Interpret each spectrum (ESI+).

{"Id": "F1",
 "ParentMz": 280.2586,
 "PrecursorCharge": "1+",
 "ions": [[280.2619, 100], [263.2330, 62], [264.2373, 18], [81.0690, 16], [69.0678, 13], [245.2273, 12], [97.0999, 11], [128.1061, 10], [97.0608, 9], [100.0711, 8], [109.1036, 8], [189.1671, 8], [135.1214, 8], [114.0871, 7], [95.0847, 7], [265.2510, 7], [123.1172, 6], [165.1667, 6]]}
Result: Precursor loses NH3 to 263.2330. It comes off at 2.9 min.

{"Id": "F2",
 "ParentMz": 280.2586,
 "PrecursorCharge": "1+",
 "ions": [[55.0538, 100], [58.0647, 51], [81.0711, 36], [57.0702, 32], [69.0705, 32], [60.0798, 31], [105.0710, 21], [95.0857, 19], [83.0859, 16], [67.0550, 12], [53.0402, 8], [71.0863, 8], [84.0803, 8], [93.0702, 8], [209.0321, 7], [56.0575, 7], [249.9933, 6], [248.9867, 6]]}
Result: Fragments with one fitting formula: 71.0863 C5H11+, 69.0705 C5H9+, 67.0550 C5H7+, 60.0798 C3H10N+, 58.0647 C3H8N+, 57.0702 C4H9+, 55.0538 C4H7+. It comes off at 2.9 min.

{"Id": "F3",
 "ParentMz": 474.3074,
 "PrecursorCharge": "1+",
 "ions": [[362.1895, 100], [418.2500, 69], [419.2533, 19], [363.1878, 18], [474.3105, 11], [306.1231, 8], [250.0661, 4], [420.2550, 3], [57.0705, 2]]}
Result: Tentative composition C28H45NO3P+. (p = 0.53). It comes off at 3.0 min.
Chance of each structure for C28H44NO3P [M+H]+: CC(C)(C)c1ccc(OP(N)(=O)Oc2ccc(C(C)(C)C)cc2C(C)(C)C)c(C(C)(C)C)c1 (in silico) (0.13); none of these (0.87)
Peak assignments: 474.3105 = C28H45NO3P+ (precursor); 418.2500 = C24H37NO3P+ loss of C4H8; 362.1895 = C20H29NO3P+ loss of C8H16; 306.1231 = C16H21NO3P+ loss of C12H24

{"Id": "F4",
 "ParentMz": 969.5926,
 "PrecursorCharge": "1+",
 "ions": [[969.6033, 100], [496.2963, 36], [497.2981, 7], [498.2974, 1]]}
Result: Tentative composition C56H88N2NaO6P2+. This ion alone may not settle the call. (p = 0.75). It comes off at 3.0 min.

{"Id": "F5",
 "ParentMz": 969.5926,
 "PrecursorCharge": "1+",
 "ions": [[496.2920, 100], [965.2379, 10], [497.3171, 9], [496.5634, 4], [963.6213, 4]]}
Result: Tentative composition C56H88N2NaO6P2+. This ion alone may not settle the call. (p = 0.78). It comes off at 3.0 min.

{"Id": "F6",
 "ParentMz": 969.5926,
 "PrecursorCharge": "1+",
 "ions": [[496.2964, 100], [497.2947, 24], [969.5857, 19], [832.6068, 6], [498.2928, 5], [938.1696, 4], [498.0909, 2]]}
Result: Tentative composition C56H88N2NaO6P2+. This ion alone may not settle the call. (p = 0.77). It comes off at 3.0 min.

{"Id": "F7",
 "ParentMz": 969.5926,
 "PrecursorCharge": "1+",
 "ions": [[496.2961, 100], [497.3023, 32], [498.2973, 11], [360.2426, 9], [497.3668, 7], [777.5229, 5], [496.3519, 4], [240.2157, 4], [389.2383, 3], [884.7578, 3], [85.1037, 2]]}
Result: Tentative composition C56H88N2NaO6P2+. This ion alone may not settle the call. (p = 0.77). It comes off at 3.0 min.

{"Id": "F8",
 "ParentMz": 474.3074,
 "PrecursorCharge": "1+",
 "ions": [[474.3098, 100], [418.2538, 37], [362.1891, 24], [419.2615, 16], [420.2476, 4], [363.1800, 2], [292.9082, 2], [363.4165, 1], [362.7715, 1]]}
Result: Tentative composition C28H45NO3P+. This scan alone may not settle the call. It comes off at 3.0 min.

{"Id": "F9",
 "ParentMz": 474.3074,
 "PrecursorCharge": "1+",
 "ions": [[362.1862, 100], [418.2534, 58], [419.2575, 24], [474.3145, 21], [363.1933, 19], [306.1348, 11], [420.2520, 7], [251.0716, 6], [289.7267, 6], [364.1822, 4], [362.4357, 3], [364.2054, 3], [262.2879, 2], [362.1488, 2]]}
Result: Tentative composition C28H45NO3P+. (p = 0.53). It comes off at 3.0 min.
Chance of each structure for C28H44NO3P [M+H]+: CC(C)(C)c1ccc(OP(N)(=O)Oc2ccc(C(C)(C)C)cc2C(C)(C)C)c(C(C)(C)C)c1 (in silico) (0.13); none of these (0.87)
Peak assignments: 474.3145 = C28H45NO3P+ (precursor); 418.2534 = C24H37NO3P+ loss of C4H8; 362.1862 = C20H29NO3P+ loss of C8H16

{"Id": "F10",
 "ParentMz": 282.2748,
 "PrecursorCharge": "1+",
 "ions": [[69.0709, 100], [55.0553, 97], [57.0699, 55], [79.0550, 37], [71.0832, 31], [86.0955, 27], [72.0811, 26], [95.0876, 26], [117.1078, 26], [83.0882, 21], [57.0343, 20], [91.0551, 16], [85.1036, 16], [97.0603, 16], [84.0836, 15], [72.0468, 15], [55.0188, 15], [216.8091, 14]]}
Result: Fragments with one fitting formula: 79.0550 C6H7+, 72.0811 C4H10N+, 69.0709 C5H9+, 57.0699 C4H9+, 57.0343 C3H5O+, 55.0553 C4H7+, 55.0188 C3H3O+. It comes off at 3.0 min.

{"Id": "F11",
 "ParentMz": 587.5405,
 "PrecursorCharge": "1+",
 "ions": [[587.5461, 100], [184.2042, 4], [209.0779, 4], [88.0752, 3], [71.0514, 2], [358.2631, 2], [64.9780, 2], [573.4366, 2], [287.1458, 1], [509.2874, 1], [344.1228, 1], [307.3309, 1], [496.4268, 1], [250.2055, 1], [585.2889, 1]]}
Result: Composition C36H72N2NaO2+; not identified further. This ion alone may not settle the call. It comes off at 3.0 min.

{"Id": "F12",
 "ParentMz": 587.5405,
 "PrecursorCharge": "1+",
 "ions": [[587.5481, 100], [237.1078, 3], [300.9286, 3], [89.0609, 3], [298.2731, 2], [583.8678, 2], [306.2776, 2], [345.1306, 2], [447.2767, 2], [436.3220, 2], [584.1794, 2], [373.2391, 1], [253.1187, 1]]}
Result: Tentative composition C36H72N2NaO2+. This ion alone may not settle the call. It comes off at 3.1 min.

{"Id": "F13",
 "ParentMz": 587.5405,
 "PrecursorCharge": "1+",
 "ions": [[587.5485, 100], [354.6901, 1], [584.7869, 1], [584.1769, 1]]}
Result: Composition C36H72N2NaO2+; not identified further. This ion alone may not settle the call. It comes off at 3.1 min.

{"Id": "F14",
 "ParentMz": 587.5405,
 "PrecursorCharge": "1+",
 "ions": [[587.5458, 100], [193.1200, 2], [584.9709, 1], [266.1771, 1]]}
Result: Likely formula C36H72N2O2 ([M+Na]+, ion C36H72N2NaO2+). This ion alone may not settle the call. (p = 0.85). It comes off at 3.1 min.

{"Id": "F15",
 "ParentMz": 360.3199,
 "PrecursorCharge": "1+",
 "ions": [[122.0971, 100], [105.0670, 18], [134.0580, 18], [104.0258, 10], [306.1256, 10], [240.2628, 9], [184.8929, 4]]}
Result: Tentative composition C22H43NNaO+. This ion alone may not settle the call. (p = 0.63). It comes off at 3.1 min.
Peak assignments: 122.0971 = C8H12N+

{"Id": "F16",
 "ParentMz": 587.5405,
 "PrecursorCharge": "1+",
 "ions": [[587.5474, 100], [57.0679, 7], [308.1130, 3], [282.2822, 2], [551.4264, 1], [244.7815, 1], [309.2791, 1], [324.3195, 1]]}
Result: Composition C36H72N2NaO2+; not identified further. This ion alone may not settle the call. It comes off at 3.2 min.

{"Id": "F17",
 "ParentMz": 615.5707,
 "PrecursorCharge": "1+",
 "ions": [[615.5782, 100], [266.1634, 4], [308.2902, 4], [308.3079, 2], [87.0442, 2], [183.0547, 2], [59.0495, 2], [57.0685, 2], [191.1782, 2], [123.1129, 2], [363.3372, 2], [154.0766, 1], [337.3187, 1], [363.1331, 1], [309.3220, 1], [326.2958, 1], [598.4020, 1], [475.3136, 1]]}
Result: The ion at 308.2902 would be the monomer if this is a proton-bound dimer. Fragments with one fitting formula: 87.0442 C4H7O2+, 59.0495 C3H7O+, 57.0685 C4H9+. It comes off at 3.2 min.

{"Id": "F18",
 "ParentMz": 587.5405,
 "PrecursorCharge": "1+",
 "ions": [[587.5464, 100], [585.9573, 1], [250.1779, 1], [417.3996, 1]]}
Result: Composition C36H72N2NaO2+; not identified further. This ion alone may not settle the call. It comes off at 3.2 min.

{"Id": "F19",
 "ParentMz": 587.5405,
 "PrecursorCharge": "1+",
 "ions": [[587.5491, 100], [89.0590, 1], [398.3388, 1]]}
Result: Likely formula C36H72N2O2 ([M+Na]+, ion C36H72N2NaO2+). This ion alone may not settle the call. (p = 0.75). It comes off at 3.2 min.

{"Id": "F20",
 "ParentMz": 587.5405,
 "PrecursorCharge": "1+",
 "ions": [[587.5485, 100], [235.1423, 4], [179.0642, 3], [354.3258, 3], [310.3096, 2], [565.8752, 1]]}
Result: Composition C36H72N2NaO2+; not identified further. This ion alone may not settle the call. It comes off at 3.2 min.

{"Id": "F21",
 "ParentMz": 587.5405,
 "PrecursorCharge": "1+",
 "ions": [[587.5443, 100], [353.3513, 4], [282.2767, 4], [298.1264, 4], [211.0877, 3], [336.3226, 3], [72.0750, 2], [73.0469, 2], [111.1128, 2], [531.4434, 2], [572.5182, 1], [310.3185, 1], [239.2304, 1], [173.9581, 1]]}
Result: Tentative composition C36H72N2NaO2+. This ion alone may not settle the call. It comes off at 3.2 min.

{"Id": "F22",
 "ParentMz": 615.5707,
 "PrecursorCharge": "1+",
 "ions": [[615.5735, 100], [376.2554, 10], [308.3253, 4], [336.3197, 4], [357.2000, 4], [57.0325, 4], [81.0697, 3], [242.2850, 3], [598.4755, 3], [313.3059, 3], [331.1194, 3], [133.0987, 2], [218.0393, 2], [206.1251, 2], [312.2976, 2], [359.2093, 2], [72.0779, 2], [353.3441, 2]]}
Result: Fragments with one fitting formula: 57.0325 C3H5O+. It comes off at 3.2 min.

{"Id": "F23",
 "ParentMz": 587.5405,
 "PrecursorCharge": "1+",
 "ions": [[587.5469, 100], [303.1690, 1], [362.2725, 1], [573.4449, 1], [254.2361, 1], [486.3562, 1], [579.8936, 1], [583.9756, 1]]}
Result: Composition C36H72N2NaO2+; not identified further. This ion alone may not settle the call. It comes off at 3.3 min.

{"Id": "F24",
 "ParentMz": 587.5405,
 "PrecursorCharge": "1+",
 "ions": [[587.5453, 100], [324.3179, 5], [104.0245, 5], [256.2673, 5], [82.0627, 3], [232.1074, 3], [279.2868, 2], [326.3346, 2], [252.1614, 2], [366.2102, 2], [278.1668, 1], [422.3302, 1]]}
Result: Composition C36H72N2NaO2+; not identified further. This ion alone may not settle the call. It comes off at 3.3 min.

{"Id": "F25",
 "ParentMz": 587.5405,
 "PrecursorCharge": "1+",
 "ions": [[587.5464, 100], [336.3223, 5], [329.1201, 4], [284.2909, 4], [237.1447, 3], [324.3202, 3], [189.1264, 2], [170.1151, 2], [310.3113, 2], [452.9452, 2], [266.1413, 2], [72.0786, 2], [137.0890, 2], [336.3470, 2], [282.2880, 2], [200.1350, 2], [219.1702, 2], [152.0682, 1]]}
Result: Tentatively N-[2-(hexadecanoylamino)ethyl]octadecanamide, CCCCCCCCCCCCCCCCCC(=O)NCCNC(=O)CCCCCCCCCCCCCCC or a related isomer (C36H72N2O2, [M+Na]+). This ion alone may not settle the call. (p = 0.58). It comes off at 3.3 min.
Peak assignments: 587.5464 = C36H72N2NaO2+ (precursor); 310.3113 = C20H40NO+; 284.2909 = C18H38NO+; 219.1702 = C13H24NaO+; 189.1264 = C13H17O+; 170.1151 = C7H17NNaO2+; 152.0682 = C6H11NNaO2+

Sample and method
Organism: Antarctic bacteria
Instrument: Agilent QTOF
Study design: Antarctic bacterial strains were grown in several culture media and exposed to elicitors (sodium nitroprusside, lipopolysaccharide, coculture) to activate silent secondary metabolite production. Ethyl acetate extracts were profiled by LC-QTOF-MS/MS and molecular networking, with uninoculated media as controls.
Medium: IMA
Treatment: sodium nitroprusside (SNP)
Dataset: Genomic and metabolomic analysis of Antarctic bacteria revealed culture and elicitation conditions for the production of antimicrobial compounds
